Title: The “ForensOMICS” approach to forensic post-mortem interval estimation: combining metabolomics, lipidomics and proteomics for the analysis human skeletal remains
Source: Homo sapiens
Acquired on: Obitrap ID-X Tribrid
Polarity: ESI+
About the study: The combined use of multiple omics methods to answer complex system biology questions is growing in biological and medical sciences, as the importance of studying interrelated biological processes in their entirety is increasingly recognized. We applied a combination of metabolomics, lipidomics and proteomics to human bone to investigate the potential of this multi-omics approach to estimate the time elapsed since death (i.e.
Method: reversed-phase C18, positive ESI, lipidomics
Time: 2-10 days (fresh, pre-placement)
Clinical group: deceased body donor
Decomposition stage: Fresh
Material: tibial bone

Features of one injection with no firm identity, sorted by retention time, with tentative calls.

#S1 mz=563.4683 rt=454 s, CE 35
73.0284 = 283 C3H5O2+,
85.1012 = 133 C6H13+,
87.0440 = 236 C4H7O2+,
89.0597 = 999,
133.0860 = 637,
177.1124 = 274,
209.1175 = 804 C12H17O3+,
221.1387 = 109,
237.1124 = 913 C13H17O4+,
293.1755 = 144 C17H25O4+
Assignment: Likely formula C35H62O5 ([M+H]+, ion C35H63O5+). A better scan would help confirm this. Confidence 0.90. The spectrum may be mixed.

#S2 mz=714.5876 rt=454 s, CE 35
83.0861 = 234 C6H11+,
89.0603 = 432,
95.0862 = 424 C7H11+,
257.2135 = 263 C18H27N+•,
339.2928 = 246 C24H37N+•,
367.3401 = 563,
415.3093 = 540,
497.3883 = 657,
521.4618 = 999,
523.4733 = 245 C33H63O4+ (loss of C8H17NO4)
Assignment: Best ion formula, uncertain: C41H80NO8+. Confidence 0.55.

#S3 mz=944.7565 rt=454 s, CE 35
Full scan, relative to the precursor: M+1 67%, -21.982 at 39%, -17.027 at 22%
95.0854 = 364 C7H11+,
179.1431 = 447 C12H19O+,
277.2165 = 999 C18H29O2+,
293.2114 = 753 C18H29O3+,
587.4679 = 393 C37H63O5+,
611.4682 = 381 C39H63O5+,
615.4989 = 999 C39H67O5+,
627.4629 = 894 C39H63O6+,
814.5905 = 536,
828.6059 = 602
Assignment: Likely formula C57H98O9 ([M+NH4]+, ion C57H102NO9+). Confidence 0.88.

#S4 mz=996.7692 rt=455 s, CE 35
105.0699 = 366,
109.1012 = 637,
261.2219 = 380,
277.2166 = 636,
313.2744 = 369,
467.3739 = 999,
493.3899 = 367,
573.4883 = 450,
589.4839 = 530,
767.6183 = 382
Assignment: Fragments with one fitting formula: 109.1012 C8H13+, 105.0699 C8H9+. The spectrum may be mixed.

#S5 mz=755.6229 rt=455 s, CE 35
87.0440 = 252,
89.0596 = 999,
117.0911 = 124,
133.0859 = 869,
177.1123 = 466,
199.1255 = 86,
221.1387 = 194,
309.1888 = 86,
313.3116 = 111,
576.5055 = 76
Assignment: Best ion formula, uncertain: C44H84NO8+. What was isolated is the M+1 isotope of that ion. Confidence 0.61.

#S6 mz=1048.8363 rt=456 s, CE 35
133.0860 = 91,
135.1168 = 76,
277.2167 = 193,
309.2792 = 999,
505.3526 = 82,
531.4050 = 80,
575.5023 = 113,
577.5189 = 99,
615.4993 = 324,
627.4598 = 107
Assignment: No confident match or formula.

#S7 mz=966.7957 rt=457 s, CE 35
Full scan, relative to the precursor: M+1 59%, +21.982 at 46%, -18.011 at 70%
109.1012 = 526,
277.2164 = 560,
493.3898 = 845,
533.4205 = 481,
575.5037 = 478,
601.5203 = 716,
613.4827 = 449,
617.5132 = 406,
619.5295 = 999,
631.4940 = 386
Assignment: Fragments with one fitting formula: 109.1012 C8H13+.

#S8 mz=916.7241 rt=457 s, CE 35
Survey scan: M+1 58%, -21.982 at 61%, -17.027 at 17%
277.2164 = 823 C18H29O2+,
293.2116 = 532 C18H29O3+,
571.4730 = 258 C37H63O4+,
587.4676 = 999 C37H63O5+,
589.4825 = 223 C37H65O5+,
603.4620 = 193 C37H63O6+,
611.4678 = 337 C39H63O5+,
627.4625 = 235 C39H63O6+,
643.4590 = 214 C39H63O7+,
881.6861 = 234 C55H93O8+ (loss of H2O + NH3)
Assignment: Best ion formula, uncertain: C55H98NO9+.

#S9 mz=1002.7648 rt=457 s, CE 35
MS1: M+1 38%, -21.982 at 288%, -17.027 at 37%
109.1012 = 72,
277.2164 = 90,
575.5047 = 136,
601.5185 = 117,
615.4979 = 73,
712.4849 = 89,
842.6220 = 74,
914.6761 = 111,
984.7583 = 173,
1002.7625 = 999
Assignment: Fragments with one fitting formula: 109.1012 C8H13+.

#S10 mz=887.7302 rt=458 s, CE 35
95.0855 = 269 C7H11+,
117.0909 = 279 C6H13O2+,
131.0705 = 239 C6H11O3+,
133.0859 = 999,
177.1123 = 516,
221.1384 = 287,
471.4481 = 220,
591.4997 = 607,
607.4935 = 228,
631.4915 = 286 C34H67N2O8+
Assignment: A weak lead: HexCer 44:2;O4, C50H95NO10, [M+NH4]+. Confidence 0.59. The spectrum may be mixed.

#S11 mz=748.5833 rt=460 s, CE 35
86.0965 = 54 C5H12N+,
87.0440 = 49 C4H7O2+,
89.0596 = 171,
124.9998 = 61 C2H6O4P+,
133.0860 = 162,
177.1124 = 115,
184.0736 = 999 C5H15NO4P+,
327.1171 = 34,
475.7903 = 31,
748.5872 = 178 precursor
Assignment: Probably PC 33:0, C41H82NO8P, as [M+H]+. A better scan would help confirm this. Confidence 0.88. The spectrum may be mixed.

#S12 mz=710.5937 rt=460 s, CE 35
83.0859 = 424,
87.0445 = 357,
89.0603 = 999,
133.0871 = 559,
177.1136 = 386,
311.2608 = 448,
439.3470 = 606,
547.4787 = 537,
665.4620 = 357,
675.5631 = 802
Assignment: Best ion formula, uncertain: C42H80NO7+. The spectrum may be mixed.

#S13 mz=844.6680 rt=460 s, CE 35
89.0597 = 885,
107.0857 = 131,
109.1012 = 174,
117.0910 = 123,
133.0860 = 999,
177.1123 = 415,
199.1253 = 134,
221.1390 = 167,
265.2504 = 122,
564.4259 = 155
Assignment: Fragments with one fitting formula: 117.0910 C6H13O2+, 109.1012 C8H13+, 107.0857 C8H11+, 89.0597 C4H9O2+. The spectrum may be mixed.

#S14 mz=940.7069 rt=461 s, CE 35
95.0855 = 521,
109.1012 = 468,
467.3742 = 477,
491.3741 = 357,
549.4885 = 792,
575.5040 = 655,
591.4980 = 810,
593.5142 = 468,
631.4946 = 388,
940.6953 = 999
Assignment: Fragments with one fitting formula: 109.1012 C8H13+, 95.0855 C7H11+. The spectrum may be mixed.

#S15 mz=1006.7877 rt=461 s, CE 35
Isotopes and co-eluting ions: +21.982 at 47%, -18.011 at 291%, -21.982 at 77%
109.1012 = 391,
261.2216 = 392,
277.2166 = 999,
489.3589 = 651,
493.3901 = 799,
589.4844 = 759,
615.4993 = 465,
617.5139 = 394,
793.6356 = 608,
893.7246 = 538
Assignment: Fragments with one fitting formula: 109.1012 C8H13+.

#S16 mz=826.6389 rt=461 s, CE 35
95.0854 = 236 C7H11+,
109.1011 = 370 C8H13+,
491.3742 = 651 C30H51O5+,
495.4056 = 999 C30H55O5+,
507.3686 = 392 C30H51O6+,
527.3593 = 184 C29H51O8+,
553.3744 = 437 C31H53O8+,
577.5201 = 202 C37H69O4+,
603.5354 = 437 C39H71O4+,
619.5305 = 218 C39H71O5+
Assignment: Best ion formula, uncertain: C47H88NO10+. The spectrum may be mixed.

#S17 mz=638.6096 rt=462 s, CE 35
85.1012 = 176 C6H13+,
87.0440 = 195 C4H7O2+,
89.0597 = 999,
90.0631 = 104,
133.0860 = 652,
177.1122 = 286,
221.1387 = 117,
283.2636 = 415 C18H35O2+,
311.2947 = 405 C20H39O2+,
638.6093 = 431 precursor
Assignment: Composition C40H80NO4+; not identified further. A better scan would help confirm this. Confidence 0.93. The spectrum may be mixed.
Chance of each structure for C40H80NO4 [M]+: CCCCCCCCCCCCCCCCCC(=O)OCC[N+](C)(C)CCOC(=O)CCCCCCCCCCCCCCC: 0.30 | not listed: 0.70

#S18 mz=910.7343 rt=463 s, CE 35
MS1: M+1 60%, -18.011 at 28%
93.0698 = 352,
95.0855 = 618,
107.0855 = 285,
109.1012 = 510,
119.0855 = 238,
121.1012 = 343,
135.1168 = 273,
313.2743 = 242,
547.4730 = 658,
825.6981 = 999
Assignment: Fragments with one fitting formula: 119.0855 C9H11+, 109.1012 C8H13+, 107.0855 C8H11+, 95.0855 C7H11+, 93.0698 C7H9+.

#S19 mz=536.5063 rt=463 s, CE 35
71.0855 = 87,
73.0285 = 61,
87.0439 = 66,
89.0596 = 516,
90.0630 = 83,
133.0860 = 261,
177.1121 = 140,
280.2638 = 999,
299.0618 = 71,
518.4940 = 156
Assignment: Precursor loses H2O to 518.4940. Fragments with one fitting formula: 89.0596 C4H9O2+, 87.0439 C4H7O2+, 73.0285 C3H5O2+, 71.0855 C5H11+.

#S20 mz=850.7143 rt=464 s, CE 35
95.0854 = 723 C7H11+,
109.1011 = 587 C8H13+,
253.1435 = 516 C14H21O4+,
477.3584 = 509 C29H49O5+,
493.3897 = 657 C30H53O5+,
535.4368 = 852 C33H59O5+,
559.4363 = 999,
563.4665 = 688 C35H63O5+,
587.4676 = 632,
615.4984 = 768
Assignment: Best ion formula, uncertain: C51H96NO8+. Confidence 0.58. The spectrum may be mixed.

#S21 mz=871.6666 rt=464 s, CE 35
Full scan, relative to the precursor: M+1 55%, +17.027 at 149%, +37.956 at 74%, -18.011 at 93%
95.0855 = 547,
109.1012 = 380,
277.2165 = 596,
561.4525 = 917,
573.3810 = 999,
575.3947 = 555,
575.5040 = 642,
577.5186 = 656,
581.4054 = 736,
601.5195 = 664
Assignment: Fragments with one fitting formula: 109.1012 C8H13+, 95.0855 C7H11+.

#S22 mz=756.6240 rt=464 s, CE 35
87.0440 = 286 C4H7O2+,
89.0596 = 999,
117.0910 = 141 C6H13O2+,
133.0859 = 856,
170.1175 = 365 C9H16NO2+,
177.1122 = 423,
369.3524 = 229 C27H45+,
524.4746 = 143,
549.4893 = 242,
697.5332 = 307
Assignment: Best ion formula, uncertain: C40H86NO11+. A better scan would help confirm this. Confidence 0.68.

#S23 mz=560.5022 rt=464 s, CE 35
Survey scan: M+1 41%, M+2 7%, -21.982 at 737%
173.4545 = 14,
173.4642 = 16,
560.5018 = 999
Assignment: Composition C34H67NNaO3+; not identified further. This ion alone may not settle the call.

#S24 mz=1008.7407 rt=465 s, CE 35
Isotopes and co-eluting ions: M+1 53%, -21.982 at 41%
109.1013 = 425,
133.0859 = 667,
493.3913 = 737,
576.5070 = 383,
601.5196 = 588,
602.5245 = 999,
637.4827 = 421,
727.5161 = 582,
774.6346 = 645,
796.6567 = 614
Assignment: Fragments with one fitting formula: 109.1013 C8H13+.

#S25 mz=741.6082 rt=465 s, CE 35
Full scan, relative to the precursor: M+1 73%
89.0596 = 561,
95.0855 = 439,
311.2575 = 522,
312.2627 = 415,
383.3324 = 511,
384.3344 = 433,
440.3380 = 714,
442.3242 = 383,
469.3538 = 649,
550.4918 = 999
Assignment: Fragments with one fitting formula: 95.0855 C7H11+, 89.0596 C4H9O2+.

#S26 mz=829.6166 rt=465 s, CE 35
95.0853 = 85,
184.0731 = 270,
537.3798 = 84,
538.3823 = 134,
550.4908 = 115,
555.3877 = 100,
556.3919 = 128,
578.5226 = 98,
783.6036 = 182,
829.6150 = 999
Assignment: Fragments with one fitting formula: 95.0853 C7H11+. The spectrum may be mixed.

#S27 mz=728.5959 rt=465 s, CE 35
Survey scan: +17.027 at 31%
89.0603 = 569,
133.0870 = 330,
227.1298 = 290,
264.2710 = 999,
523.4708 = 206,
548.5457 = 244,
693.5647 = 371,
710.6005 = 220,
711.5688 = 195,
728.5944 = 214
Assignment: Best ion formula, uncertain: C42H83NO6P+. This ion alone may not settle the call.

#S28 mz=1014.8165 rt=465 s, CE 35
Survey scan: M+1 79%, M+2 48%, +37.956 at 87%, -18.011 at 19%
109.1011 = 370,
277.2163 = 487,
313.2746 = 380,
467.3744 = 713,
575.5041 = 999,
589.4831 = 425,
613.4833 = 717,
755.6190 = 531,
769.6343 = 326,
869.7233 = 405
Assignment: Fragments with one fitting formula: 109.1011 C8H13+.

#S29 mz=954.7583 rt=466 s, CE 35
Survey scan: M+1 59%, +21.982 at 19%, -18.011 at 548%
107.0855 = 318 C8H11+,
109.1011 = 684 C8H13+,
119.0856 = 329 C9H11+,
121.1011 = 428,
313.2745 = 628 C19H37O3+,
467.3738 = 704 C28H51O5+,
575.5047 = 742 C37H67O4+,
591.5003 = 496,
593.5142 = 346 C37H69O5+,
875.7134 = 999 C57H95O6+ (loss of C5H5N)
Assignment: Best ion formula, uncertain: C62H100NO6+. A better scan would help confirm this. Confidence 0.71.

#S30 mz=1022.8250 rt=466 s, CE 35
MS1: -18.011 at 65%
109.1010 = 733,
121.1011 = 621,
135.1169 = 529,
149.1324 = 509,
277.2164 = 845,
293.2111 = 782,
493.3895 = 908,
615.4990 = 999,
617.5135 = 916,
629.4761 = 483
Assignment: Fragments with one fitting formula: 149.1324 C11H17+, 109.1010 C8H13+.
